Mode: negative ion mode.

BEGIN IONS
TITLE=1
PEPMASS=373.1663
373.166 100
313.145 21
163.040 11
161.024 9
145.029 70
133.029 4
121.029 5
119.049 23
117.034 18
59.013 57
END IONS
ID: Mass differences fit C2H4O2 to 313.145. Formula: undetermined. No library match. Collision energy 27.5.

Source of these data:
Organism listed for the study: Michelia maudiae
Instrument: Q Exactive
Dataset: Reference metabolome of Michelia maudiae, several tissues, redundant spectra removed
